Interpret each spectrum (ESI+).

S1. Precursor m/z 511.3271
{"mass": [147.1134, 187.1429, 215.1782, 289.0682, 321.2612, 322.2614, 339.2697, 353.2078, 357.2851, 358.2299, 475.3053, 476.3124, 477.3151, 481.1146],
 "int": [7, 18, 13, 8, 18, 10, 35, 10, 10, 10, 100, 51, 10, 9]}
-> Mass differences fit 2 H2O to 475.3053. Elutes at 344 s.

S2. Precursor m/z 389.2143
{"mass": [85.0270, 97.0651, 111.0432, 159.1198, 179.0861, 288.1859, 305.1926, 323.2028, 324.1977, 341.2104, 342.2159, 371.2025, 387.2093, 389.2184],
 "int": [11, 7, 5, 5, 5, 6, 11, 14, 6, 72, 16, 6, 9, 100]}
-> Formula candidates: C23H33O3S+ (score 0.43, explains 51%). Mass differences fit CH4S to 341.2104. Fragments with one fitting formula: 97.0651 C6H9O+. Elutes at 350 s.

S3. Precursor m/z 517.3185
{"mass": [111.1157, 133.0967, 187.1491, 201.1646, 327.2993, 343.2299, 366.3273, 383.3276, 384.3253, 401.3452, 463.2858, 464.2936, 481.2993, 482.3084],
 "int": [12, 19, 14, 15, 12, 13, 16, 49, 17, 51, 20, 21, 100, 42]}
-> Mass differences fit 3 H2O to 463.2858. Fragments with one fitting formula: 133.0967 C5H13N2O2+. Elutes at 353 s.

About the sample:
Sample origin: Homo sapiens
MS platform: maXis 4G
Preparation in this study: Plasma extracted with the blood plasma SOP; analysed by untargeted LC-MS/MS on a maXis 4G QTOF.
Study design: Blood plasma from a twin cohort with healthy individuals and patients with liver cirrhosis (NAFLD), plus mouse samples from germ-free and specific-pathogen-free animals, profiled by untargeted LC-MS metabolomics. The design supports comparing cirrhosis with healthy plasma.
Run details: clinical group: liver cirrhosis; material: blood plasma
Data set: Nobel twin study blood plasma
